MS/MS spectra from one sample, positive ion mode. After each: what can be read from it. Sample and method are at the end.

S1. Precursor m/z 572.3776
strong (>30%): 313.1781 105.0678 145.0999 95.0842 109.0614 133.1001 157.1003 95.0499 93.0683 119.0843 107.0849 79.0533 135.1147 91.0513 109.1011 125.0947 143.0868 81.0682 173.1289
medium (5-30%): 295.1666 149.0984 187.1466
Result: Tentative composition C30H54NO9+. This scan alone may not settle the call. (p = 0.70). Elutes at 269 s.
Assigned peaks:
  79.0533 C6H7+
  93.0683 C7H9+
  95.0842 C7H11+
  107.0849 C8H11+
  109.1011 C8H13+
  119.0843 C9H11+
  125.0947 C8H13O+
  145.0999 C11H13+
  157.1003 C12H13+
  187.1466 C14H19+
  295.1666 C20H23O2+
  313.1781 C20H25O3+

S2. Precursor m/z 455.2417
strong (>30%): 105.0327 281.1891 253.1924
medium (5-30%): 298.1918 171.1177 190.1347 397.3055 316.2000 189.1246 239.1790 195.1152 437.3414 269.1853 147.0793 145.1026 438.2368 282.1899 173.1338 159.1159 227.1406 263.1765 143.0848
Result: Tentative composition C27H35O6+. (p = 0.84). Elutes at 269 s.
Assigned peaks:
  105.0327 C7H5O+
  143.0848 C11H11+
  147.0793 C10H11O+
  159.1159 C12H15+
  190.1347 C13H18O+•
  195.1152 C15H15+
  227.1406 C16H19O+
  239.1790 C18H23+
  253.1924 C19H25+
  263.1765 C20H23+
  281.1891 C20H25O+
  298.1918 C20H26O2+•
  316.2000 C20H28O3+•
  438.2368 C27H34O5+•

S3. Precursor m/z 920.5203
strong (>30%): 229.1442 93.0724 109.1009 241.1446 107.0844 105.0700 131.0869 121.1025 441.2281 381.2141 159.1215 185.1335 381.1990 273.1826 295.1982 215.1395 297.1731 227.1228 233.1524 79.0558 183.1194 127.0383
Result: Fragments with one fitting formula: 109.1009 C8H13+, 107.0844 C8H11+, 105.0700 C8H9+. Elutes at 275 s.

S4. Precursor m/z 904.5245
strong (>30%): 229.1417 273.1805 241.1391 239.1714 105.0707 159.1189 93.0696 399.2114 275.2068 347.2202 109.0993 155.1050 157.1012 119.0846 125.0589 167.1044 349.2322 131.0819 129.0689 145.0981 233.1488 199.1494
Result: Fragments with one fitting formula: 157.1012 C12H13+, 129.0689 C10H9+, 119.0846 C9H11+, 93.0696 C7H9+. Elutes at 282 s.

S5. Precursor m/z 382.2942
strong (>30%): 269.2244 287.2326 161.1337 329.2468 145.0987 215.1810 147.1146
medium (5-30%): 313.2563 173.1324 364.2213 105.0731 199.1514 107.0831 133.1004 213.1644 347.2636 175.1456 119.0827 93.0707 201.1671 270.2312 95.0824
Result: Ion formula C22H40NO4+; adduct and structure open. This scan alone may not settle the call. Some main peaks are unassigned, so the spectrum may be mixed. Elutes at 285 s.

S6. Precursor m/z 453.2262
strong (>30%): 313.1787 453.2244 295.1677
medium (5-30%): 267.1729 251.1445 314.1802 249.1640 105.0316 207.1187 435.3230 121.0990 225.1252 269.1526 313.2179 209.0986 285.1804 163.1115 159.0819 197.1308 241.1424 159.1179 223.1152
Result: C27H33O6+; most likely C27H32O6 as [M+H]+. No structure assigned. (p = 0.79). Elutes at 292 s.
Assigned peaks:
  163.1115 C11H15O+
  197.1308 C15H17+
  223.1152 C9H19O6+
  225.1252 C16H17O+
  241.1424 C13H21O4+
  249.1640 C19H21+
  267.1729 C19H23O+
  269.1526 C18H21O2+
  295.1677 C20H23O2+
  313.1787 C20H25O3+
  453.2244 C27H33O6+ (precursor)

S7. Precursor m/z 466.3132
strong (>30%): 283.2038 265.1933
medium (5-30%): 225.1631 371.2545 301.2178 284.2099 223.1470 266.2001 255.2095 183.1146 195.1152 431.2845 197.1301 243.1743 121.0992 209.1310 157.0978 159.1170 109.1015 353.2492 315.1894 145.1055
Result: C26H44NO6+; most likely C26H40O6 as [M+NH4]+. No structure assigned. Some main peaks are unassigned, so the spectrum may be mixed. Elutes at 264 s.

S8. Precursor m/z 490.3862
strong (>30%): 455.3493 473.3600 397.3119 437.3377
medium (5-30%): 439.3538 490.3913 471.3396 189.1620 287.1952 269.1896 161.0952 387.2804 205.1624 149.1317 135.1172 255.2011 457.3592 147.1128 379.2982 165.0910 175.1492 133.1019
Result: Ion formula C30H52NO4+; adduct and structure open. Elutes at 271 s.

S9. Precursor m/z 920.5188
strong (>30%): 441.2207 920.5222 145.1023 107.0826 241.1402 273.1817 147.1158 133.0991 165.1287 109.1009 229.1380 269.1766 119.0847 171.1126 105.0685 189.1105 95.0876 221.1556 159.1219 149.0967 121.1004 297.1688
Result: Fragments with one fitting formula: 147.1158 C11H15+, 119.0847 C9H11+, 109.1009 C8H13+. Elutes at 276 s.

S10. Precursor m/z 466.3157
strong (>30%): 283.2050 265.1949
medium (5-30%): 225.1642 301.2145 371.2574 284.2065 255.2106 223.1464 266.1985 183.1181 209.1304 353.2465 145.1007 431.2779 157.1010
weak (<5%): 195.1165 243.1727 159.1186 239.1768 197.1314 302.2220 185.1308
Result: C26H44NO6+; most likely C26H40O6 as [M+NH4]+. No structure assigned. Some main peaks are unassigned, so the spectrum may be mixed. Elutes at 275 s.

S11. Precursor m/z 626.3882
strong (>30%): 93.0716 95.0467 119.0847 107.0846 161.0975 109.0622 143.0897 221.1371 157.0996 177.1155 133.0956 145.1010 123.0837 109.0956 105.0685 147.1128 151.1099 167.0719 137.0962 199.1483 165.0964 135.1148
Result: Fragments with one fitting formula: 157.0996 C12H13+, 145.1010 C11H13+, 137.0962 C9H13O+, 119.0847 C9H11+, 107.0846 C8H11+. Elutes at 278 s.

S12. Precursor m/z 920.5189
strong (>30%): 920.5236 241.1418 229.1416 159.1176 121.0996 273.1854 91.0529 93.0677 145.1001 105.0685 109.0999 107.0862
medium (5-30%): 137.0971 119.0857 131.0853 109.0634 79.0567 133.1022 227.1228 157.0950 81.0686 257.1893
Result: Fragments with one fitting formula: 145.1001 C11H13+, 131.0853 C10H11+, 119.0857 C9H11+, 109.0999 C8H13+, 105.0685 C8H9+. Elutes at 291 s.

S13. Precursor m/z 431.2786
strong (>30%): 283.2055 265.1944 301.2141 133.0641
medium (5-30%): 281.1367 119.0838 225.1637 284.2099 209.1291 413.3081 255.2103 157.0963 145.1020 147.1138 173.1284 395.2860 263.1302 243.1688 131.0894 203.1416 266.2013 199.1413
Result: Tentative composition C26H39O5+. (p = 0.89). Elutes at 285 s.
Assigned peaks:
  119.0838 C9H11+
  133.0641 C9H9O+
  203.1416 C14H19O+
  225.1637 C17H21+
  255.2103 C19H27+
  265.1944 C20H25+
  281.1367 C15H21O5+
  283.2055 C20H27O+
  301.2141 C20H29O2+

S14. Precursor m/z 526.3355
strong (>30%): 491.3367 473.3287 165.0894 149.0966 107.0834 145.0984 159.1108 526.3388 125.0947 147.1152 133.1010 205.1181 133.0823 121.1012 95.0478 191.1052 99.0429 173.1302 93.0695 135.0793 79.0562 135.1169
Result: Fragments with one fitting formula: 147.1152 C11H15+, 135.1169 C10H15+, 93.0695 C7H9+. Elutes at 270 s.

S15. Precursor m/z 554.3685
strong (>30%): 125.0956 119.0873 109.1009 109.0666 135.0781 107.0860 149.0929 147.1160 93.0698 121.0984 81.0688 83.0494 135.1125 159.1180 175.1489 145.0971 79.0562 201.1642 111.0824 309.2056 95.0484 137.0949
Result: Tentative composition C30H52NO8+. This scan alone may not settle the call. Elutes at 281 s.

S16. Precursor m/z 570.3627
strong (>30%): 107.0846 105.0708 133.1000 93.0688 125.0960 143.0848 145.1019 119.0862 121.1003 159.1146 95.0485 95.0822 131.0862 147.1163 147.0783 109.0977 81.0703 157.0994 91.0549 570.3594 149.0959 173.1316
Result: C30H52NO9+; most likely C30H48O9 as [M+NH4]+. No structure assigned. Elutes at 284 s.

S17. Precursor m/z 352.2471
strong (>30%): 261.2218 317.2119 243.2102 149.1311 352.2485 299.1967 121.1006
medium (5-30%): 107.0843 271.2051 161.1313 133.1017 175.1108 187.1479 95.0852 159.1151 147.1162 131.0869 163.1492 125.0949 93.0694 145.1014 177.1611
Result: C20H34NO4+; most likely C20H30O4 as [M+NH4]+. No structure assigned. (p = 0.92). Elutes at 287 s.
Assigned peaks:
  93.0694 C7H9+
  95.0852 C7H11+
  107.0843 C8H11+
  125.0949 C8H13O+
  147.1162 C11H15+
  159.1151 C12H15+
  175.1108 C12H15O+
  187.1479 C14H19+
  243.2102 C18H27+
  271.2051 C19H27O+ (loss of CH7NO3)
  352.2485 C20H34NO4+ (precursor)
Candidates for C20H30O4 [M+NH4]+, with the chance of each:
  Agathic acid, C=C1CCC2C(C)(C(=O)O)CCCC2(C)C1CCC(C)=CC(=O)O, p=0.15
  CC1(C(=O)O)CCCC2(C)C3CCC4CC3(CCC12)CC4C(=O)O, p=0.10
  not listed, p=0.75

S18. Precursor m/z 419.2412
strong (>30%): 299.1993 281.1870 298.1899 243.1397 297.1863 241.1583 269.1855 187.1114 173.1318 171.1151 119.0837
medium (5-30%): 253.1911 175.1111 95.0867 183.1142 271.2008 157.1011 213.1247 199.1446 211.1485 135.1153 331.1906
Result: Tentative composition C24H35O6+. This scan alone may not settle the call. Elutes at 289 s.

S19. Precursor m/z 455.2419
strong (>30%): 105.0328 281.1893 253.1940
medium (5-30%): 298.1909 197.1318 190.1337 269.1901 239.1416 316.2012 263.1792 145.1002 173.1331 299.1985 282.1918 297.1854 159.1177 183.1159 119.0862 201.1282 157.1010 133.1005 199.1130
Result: Tentative composition C27H35O6+. (p = 0.84). Elutes at 283 s.
Assigned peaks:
  105.0328 C7H5O+
  145.1002 C11H13+
  157.1010 C12H13+
  183.1159 C14H15+
  190.1337 C13H18O+•
  197.1318 C15H17+
  239.1416 C17H19O+
  253.1940 C19H25+
  263.1792 C20H23+
  269.1901 C19H25O+
  281.1893 C20H25O+
  298.1909 C20H26O2+•
  299.1985 C20H27O2+
  316.2012 C20H28O3+•

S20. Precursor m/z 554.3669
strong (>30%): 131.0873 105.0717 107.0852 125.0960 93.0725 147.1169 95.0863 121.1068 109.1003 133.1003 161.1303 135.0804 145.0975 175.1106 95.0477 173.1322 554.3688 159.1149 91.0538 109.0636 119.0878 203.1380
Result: Ion formula C30H52NO8+; adduct and structure open. Elutes at 266 s.

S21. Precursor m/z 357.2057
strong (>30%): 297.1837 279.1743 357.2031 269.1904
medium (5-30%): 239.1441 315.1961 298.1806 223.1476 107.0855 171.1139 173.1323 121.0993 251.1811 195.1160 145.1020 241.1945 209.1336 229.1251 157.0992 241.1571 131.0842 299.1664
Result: Tentative composition C22H29O4+. Possibly formed in the source. (p = 0.87). Elutes at 288 s.
Assigned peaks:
  107.0855 C8H11+
  131.0842 C10H11+
  173.1323 C13H17+
  195.1160 C15H15+
  223.1476 C17H19+
  241.1571 C17H21O+
  241.1945 C18H25+
  279.1743 C20H23O+ (loss of C2H6O3)
  297.1837 C20H25O2+ (loss of C2H4O2)
  357.2031 C22H29O4+ (precursor)

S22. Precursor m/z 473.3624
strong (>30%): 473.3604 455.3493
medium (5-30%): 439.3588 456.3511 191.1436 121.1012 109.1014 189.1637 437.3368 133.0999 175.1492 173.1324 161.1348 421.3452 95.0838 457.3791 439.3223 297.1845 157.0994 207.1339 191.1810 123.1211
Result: Ion formula C30H49O4+; adduct and structure open. Elutes at 293 s.

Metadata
Source: Euphorbia lathyris
Instrument: Maxis II q-TOF
Preparation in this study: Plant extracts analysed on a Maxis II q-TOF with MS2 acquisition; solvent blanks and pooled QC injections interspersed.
Dataset: Various plant parts
